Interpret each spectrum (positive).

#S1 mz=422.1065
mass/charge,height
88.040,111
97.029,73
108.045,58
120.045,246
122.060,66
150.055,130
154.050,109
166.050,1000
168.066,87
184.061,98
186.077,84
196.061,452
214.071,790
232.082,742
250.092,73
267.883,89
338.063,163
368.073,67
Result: By mass alone: 154.050 C7H8NO3+, 122.060 C7H8NO+, 108.045 C6H6NO+, 97.029 C5H5O2+, 88.040 C3H6NO2+. Formula: undetermined. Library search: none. RT 0.7 min.

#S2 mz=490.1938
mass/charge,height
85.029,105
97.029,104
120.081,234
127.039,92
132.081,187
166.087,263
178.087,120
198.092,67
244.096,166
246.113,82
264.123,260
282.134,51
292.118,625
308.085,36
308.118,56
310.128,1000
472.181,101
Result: Fragment formulas: 166.087 C9H12NO2+, 120.081 C8H10N+. Likely formula C21H31NO12 ([M+H]+, ion C21H32NO12+). RT 1.1 min.

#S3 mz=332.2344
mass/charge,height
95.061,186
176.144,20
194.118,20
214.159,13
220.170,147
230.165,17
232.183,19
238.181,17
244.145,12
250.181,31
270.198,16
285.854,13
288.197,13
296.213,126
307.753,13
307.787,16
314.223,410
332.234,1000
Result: Formula candidates: C19H30N3O2+ (82% of fragment height). If right, neutral C19H29N3O2, [M+H]+. If C19H30N3O2+: main product ions: 314.223 C19H28N3O+, 220.170 C14H22NO+, 95.061 C5H7N2+. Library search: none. RT 3.9 min.

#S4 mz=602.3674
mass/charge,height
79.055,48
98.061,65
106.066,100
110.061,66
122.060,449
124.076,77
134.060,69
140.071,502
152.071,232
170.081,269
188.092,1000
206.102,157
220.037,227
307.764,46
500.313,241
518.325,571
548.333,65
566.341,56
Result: By mass alone: 152.071 C8H10NO2+, 140.071 C7H10NO2+, 124.076 C7H10NO+, 122.060 C7H8NO+, 110.061 C6H8NO+, 106.066 C7H8N+, 98.061 C5H8NO+. Formula candidates: C32H53NNaO8+ (90% of fragment height). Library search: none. RT 5.6 min.

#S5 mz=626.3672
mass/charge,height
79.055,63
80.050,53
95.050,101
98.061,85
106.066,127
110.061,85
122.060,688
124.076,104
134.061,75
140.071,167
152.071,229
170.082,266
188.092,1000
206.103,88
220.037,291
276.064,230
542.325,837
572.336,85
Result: Tentative composition C29H57NO11P+. This ion alone may not settle the call. RT 5.8 min.

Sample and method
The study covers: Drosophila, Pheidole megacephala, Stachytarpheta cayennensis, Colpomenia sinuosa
MS platform: Q Exactive
Material: insect
Method: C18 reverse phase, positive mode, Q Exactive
Extract: methanol-water (4:1)
Latitude and longitude as deposited: 21.63 N, 158.05 W
Title: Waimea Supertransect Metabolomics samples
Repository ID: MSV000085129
